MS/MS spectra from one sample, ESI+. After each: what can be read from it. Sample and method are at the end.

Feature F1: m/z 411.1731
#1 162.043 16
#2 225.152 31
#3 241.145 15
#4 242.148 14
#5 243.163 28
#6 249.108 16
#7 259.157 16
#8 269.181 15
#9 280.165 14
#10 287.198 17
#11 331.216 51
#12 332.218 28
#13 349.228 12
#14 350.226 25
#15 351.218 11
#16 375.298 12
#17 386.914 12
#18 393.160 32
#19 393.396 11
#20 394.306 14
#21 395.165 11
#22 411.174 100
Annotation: Neutral losses: H2O to 393.160, SO3 to 331.216. Retention 6.0 min.

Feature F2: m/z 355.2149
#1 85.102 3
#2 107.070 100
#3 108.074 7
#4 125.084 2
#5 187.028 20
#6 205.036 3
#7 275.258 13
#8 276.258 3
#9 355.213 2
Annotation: Likely 2-(2-dodecoxyethoxy)ethyl hydrogen sulfate, CCCCCCCCCCCCOCCOCCOS(=O)(=O)O or a close isomer (C16H34O6S, [M+H]+). Class: Organic sulfuric acids and derivatives. Retention 6.0 min.
Peak assignments: 107.070 C4H11O3+ | 187.028 C4H11O6S+ | 275.258 C16H35O3+ (SO3 lost) | 355.213 C16H35O6S+ precursor
Candidates for C16H34O6S [M+H]+, with the chance of each: 2-(2-dodecoxyethoxy)ethyl hydrogen sulfate, CCCCCCCCCCCCOCCOCCOS(=O)(=O)O: 75% | other: 25%

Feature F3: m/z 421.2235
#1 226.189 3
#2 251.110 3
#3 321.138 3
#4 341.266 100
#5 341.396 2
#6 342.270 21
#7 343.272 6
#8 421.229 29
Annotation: Likely 2-[2-(2-dodecoxyethoxy)ethoxy]ethyl hydrogen sulfate, CCCCCCCCCCCCOCCOCCOCCOS(=O)(=O)O or a close isomer (C18H38O7S, [M+Na]+). Retention 6.1 min.
Peak assignments: 341.266 C18H38NaO4+ (SO3 lost)
Candidates for C18H38O7S [M+Na]+, with the chance of each: 2-[2-(2-dodecoxyethoxy)ethoxy]ethyl hydrogen sulfate, CCCCCCCCCCCCOCCOCCOCCOS(=O)(=O)O: 71% | other: 29%

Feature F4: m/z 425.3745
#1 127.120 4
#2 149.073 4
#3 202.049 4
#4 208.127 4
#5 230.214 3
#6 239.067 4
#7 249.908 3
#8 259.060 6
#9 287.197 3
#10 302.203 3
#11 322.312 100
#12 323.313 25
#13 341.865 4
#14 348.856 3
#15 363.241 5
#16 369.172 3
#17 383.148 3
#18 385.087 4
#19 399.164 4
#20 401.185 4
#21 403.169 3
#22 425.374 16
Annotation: Tentative composition C25H49N2O3+. Retention 6.0 min.
Peak assignments: 322.312 C21H40NO+ | 425.374 C25H49N2O3+ precursor
Candidates for C25H48N2O3 [M+H]+, with the chance of each: CCCCCCCCC=CCCCCCCCC(=O)NCCC[N+](C)(C)CC(=O)[O-]: 45% | other: 55%

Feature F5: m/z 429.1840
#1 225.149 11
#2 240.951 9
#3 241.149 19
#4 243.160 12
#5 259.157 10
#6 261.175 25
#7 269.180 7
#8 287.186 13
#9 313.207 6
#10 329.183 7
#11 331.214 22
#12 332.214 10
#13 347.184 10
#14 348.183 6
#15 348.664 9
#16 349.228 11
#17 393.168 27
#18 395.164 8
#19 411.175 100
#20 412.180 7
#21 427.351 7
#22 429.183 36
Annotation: Tentative formulas, best first: C23H29N2O4S+ (score 0.26, explains 80%). Neutral losses: H2O to 411.175, SO3 to 349.228. Retention 6.0 min.

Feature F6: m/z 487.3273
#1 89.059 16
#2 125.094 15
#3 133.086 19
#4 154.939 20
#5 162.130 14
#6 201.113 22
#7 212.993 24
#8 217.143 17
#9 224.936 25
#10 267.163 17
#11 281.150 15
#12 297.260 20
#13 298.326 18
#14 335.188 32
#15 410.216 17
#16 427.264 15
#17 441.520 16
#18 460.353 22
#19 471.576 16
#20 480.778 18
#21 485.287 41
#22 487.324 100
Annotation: Fragments with one fitting formula: 89.059 C4H9O2+. Often a marker: 89.059 (polyethylene glycol unit); isomers are possible. Retention 6.3 min.

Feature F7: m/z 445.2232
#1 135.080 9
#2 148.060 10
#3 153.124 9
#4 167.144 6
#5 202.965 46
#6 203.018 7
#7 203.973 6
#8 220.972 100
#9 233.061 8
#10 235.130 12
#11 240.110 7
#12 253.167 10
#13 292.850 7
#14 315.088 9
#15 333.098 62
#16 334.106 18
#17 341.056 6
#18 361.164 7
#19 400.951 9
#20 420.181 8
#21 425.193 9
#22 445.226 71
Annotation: [M+Na]+ of C20H38O7S; best candidate, uncertain: Docusate, CCCCC(CC)COC(=O)CC(C(=O)OCC(CC)CCCC)S(=O)(=O)O. Class: Fatty Acyls. Retention 6.2 min.
Peak assignments: 153.124 C8H18NaO+ | 167.144 C11H19O+ | 235.130 C12H20NaO3+ | 253.167 C11H25O6+ | 315.088 C12H20NaO6S+ | 333.098 C12H22NaO7S+ | 445.226 C20H38NaO7S+ precursor
Candidates for C20H38O7S [M+Na]+, with the chance of each: Docusate, CCCCC(CC)COC(=O)CC(C(=O)OCC(CC)CCCC)S(=O)(=O)O: 60% | CCC(C)CC(C)(C)OC(=O)CC(C(=O)OC(C)(C)CC(C)CC)S(=O)(=O)O: 5% | CCCCCC(C)(C)OC(=O)CC(C(=O)OC(C)(C)CCCCC)S(=O)(=O)O: 4% | CCCC(C)C(CC)OC(=O)CC(C(=O)OC(CC)C(C)CCC)S(=O)(=O)O: 3% | other: 28%

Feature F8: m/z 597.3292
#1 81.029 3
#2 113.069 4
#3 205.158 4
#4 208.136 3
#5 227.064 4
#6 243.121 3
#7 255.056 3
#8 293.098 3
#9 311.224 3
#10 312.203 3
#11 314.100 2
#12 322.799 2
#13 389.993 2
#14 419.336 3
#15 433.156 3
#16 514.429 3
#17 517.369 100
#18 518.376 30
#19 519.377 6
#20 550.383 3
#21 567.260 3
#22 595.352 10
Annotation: [M+Na]+ of C26H54O11S; a weak lead is CCCCCCCCCCCCOCCOCCOCCOCCOCCOCCOCCOS(=O)(=O)O or something close to it. Class: Organic sulfuric acids and derivatives. A better scan would help confirm this. Retention 6.3 min.
Peak assignments: 517.369 C26H54NaO8+ (SO3 lost)
Candidates for C26H54O11S [M+Na]+, with the chance of each: CCCCCCCCCCCCOCCOCCOCCOCCOCCOCCOCCOS(=O)(=O)O: 66% | other: 34%

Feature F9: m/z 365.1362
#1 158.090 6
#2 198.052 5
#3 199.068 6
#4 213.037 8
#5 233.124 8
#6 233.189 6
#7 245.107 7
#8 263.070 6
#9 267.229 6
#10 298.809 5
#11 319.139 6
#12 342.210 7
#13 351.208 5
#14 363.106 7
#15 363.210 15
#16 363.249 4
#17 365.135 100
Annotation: Ion formula C20H22NaO5+; adduct and structure open. Another ion of the same compound would help confirm this. Retention 6.0 min.

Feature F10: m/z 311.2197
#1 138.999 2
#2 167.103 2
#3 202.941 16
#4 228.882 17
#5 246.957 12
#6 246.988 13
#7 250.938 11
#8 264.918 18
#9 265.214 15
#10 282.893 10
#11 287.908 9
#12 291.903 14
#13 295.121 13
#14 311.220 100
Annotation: Ion formula C16H32NaO4+; adduct and structure open. Another ion of the same compound would help confirm this. Retention 6.4 min.

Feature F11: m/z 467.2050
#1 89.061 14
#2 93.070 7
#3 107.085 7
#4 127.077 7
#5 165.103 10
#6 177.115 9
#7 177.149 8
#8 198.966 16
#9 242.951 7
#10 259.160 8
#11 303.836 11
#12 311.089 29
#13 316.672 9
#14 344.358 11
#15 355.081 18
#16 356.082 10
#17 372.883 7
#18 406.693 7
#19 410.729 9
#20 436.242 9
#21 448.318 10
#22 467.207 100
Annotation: Tentative composition C25H32NaO7+. Retention 6.3 min.

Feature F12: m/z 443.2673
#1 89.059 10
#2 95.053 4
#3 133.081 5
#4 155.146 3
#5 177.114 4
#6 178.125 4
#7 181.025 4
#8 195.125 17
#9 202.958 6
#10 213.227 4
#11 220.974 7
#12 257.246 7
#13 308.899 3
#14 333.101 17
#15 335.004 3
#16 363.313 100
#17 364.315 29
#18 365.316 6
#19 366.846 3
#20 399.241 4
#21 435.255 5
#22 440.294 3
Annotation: [M+H]+ of C20H42O8S; a weak lead is CCCCCCCCCCCCOCCOCCOCCOCCOS(=O)(=O)O or something close to it. A better scan would help confirm this. Retention 6.2 min.
Peak assignments: 89.059 C4H9O2+ | 195.125 C8H19O5+ | 257.246 C16H33O2+ | 363.313 C20H43O5+ (SO3 lost)
Candidates for C20H42O8S [M+H]+, with the chance of each: CCCCCCCCCCCCOCCOCCOCCOCCOS(=O)(=O)O: 53% | other: 47%

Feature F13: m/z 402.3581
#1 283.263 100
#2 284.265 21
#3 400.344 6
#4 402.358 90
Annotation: Tentative composition C23H48NO4+. Retention 6.1 min.
Peak assignments: 283.263 C18H35O2+ | 402.358 C23H48NO4+ precursor
Candidates, with the chance of each: 2-hexadecanoyloxyethyl-bis(2-hydroxyethyl)-methylazanium, CCCCCCCCCCCCCCCC(=O)OCC[N+](C)(CCO)CCO as [M]+: 49% | 2-[2-[2-(methylamino)ethoxy]ethoxy]ethyl hexadecanoate, CCCCCCCCCCCCCCCC(=O)OCCOCCOCCNC as [M+H]+: 6% | other: 45%

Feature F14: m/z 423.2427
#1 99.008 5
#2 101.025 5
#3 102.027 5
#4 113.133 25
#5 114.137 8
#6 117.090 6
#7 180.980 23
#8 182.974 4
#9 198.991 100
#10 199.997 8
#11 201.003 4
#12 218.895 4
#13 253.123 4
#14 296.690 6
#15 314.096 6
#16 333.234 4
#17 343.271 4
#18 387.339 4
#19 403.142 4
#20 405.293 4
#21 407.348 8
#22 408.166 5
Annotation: [M+H]+ of C20H38O7S; best candidate, uncertain: Docusate, CCCCC(CC)COC(=O)CC(C(=O)OCC(CC)CCCC)S(=O)(=O)O. Class: Fatty Acyls. Retention 6.2 min.
Peak assignments: 99.008 C4H3O3+ | 101.025 C4H5O3+ | 113.133 C8H17+ | 117.090 C6H13O2+ | 180.980 C4H5O6S+ | 198.991 C4H7O7S+
Candidates for C20H38O7S [M+H]+, with the chance of each: Docusate, CCCCC(CC)COC(=O)CC(C(=O)OCC(CC)CCCC)S(=O)(=O)O: 60% | CC(COC(=O)CC(C(=O)OCC(C)CC(C)(C)C)S(=O)(=O)O)CC(C)(C)C: 4% | CC(C)CCCC(C)OC(=O)CC(C(=O)OC(C)CCCC(C)C)S(=O)(=O)O: 4% | 1,4-dioctoxy-1,4-dioxobutane-2-sulfonic acid, CCCCCCCCOC(=O)CC(C(=O)OCCCCCCCC)S(=O)(=O)O: 3% | 1,4-di(octan-3-yloxy)-1,4-dioxobutane-2-sulfonic acid, CCCCCC(CC)OC(=O)CC(C(=O)OC(CC)CCCCC)S(=O)(=O)O: 3% | other: 26%

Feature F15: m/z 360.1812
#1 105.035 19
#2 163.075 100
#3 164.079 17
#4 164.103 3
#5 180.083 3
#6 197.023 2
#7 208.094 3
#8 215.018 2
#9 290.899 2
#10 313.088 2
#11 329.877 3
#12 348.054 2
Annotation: [M+NH4]+ of C20H22O5; best candidate, uncertain: Di(propylene glycol) dibenzoate, CC(COCC(C)OC(=O)c1ccccc1)OC(=O)c1ccccc1. Class: Benzene and substituted derivatives. Retention 6.1 min.
Peak assignments: 105.035 C7H5O+ | 163.075 C10H11O2+
Candidates for C20H22O5 [M+NH4]+, with the chance of each: Di(propylene glycol) dibenzoate, CC(COCC(C)OC(=O)c1ccccc1)OC(=O)c1ccccc1: 61% | 2-(2-benzoyloxypropoxy)propyl benzoate, CC(COC(=O)c1ccccc1)OCC(C)OC(=O)c1ccccc1: 14% | 2-(1-benzoyloxypropan-2-yloxy)propyl benzoate, CC(COC(=O)c1ccccc1)OC(C)COC(=O)c1ccccc1: 6% | 3-(3-benzoyloxypropoxy)propyl benzoate, O=C(OCCCOCCCOC(=O)c1ccccc1)c1ccccc1: 4% | other: 15%

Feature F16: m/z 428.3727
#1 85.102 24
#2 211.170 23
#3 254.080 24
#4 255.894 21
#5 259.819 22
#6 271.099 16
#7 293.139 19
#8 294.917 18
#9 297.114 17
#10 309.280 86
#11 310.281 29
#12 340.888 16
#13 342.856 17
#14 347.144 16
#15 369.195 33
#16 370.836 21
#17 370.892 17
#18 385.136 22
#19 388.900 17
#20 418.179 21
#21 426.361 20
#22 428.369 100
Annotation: Tentative composition C25H50NO4+. Much of the strong signal is not assigned to this ion. Retention 6.4 min.

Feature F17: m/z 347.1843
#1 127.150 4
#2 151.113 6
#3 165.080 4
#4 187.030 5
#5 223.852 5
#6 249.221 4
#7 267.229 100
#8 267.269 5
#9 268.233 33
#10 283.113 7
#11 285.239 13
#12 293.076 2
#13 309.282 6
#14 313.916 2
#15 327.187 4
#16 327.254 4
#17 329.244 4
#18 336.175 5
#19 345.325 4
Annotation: Tentative composition C18H28NaO5+. Another ion of the same compound would help confirm this. Much of the strong signal is not assigned to this ion. Retention 6.0 min.

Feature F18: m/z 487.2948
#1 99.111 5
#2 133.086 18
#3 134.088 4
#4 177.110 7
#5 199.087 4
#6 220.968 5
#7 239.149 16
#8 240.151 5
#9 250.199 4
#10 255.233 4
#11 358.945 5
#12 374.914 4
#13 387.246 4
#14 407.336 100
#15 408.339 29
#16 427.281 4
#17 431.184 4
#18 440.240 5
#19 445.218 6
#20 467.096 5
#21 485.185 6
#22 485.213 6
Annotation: [M+H]+ of C22H46O9S; a weak lead is C12-alkyl-5-ethoxy-sulfate, CCCCCCCCCCCCOCCOCCOCCOCCOCCOS(=O)(=O)O or something close to it. Another ion of the same compound would help confirm this. Retention 6.2 min.
Peak assignments: 133.086 C6H13O3+ | 177.110 C8H17O4+ | 407.336 C22H47O6+ (SO3 lost)

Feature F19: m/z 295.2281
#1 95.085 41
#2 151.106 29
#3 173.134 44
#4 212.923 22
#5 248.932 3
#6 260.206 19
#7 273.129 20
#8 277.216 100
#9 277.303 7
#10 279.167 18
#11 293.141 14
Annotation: Tentative composition C18H31O3+. Retention 6.2 min.

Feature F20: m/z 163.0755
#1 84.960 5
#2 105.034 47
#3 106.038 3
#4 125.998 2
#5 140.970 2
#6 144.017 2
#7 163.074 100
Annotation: Ion formula C10H11O2+; adduct and structure open. A better scan would help confirm this. Retention 6.1 min.
Peak assignments: 105.034 C7H5O+ (C3H6O lost) | 163.074 C10H11O2+ precursor
Candidates, with the chance of each: CC(C)C(=O)c1ccc(O)c(O)c1 as [M+H-H2O]+: 30% | Benzoylacetone, CC(=O)CC(=O)c1ccccc1 as [M+H]+: 6% | Allyl benzoate, C=CCOC(=O)c1ccccc1 as [M+H]+: 3% | other: 61%

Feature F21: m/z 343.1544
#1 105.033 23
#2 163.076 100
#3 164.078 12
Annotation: [M+H]+ of C20H22O5; best candidate, uncertain: Di(propylene glycol) dibenzoate, CC(COCC(C)OC(=O)c1ccccc1)OC(=O)c1ccccc1. Class: Benzene and substituted derivatives. Retention 6.1 min.
Peak assignments: 105.033 C7H5O+ | 163.076 C10H11O2+
Candidates for C20H22O5 [M+H]+, with the chance of each: Di(propylene glycol) dibenzoate, CC(COCC(C)OC(=O)c1ccccc1)OC(=O)c1ccccc1: 61% | 2-(2-benzoyloxypropoxy)propyl benzoate, CC(COC(=O)c1ccccc1)OCC(C)OC(=O)c1ccccc1: 11% | 3-(3-benzoyloxypropoxy)propyl benzoate, O=C(OCCCOCCCOC(=O)c1ccccc1)c1ccccc1: 10% | 2-(1-benzoyloxypropan-2-yloxy)propyl benzoate, CC(COC(=O)c1ccccc1)OC(C)COC(=O)c1ccccc1: 9% | other: 9%

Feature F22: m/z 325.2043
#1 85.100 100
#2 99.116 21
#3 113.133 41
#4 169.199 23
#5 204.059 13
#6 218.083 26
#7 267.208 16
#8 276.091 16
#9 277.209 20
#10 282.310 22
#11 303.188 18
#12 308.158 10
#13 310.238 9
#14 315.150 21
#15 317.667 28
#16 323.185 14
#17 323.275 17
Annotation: Tentative composition C18H29O5+. Another ion of the same compound would help confirm this. Much of the strong signal is not assigned to this ion. Retention 6.0 min.

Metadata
Species: Homo sapiens
MS platform: maXis
Study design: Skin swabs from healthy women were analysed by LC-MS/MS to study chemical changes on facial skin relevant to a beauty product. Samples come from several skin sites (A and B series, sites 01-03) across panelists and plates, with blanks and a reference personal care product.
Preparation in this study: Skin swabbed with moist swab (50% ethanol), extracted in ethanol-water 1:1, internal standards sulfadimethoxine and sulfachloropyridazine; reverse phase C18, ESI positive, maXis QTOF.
Clinical group: healthy
Method: C18 reverse phase, ESI positive, maXis
Extract: ethanol-water 1:1
Material: facial skin swab
Study: Shiseido skin samples
MassIVE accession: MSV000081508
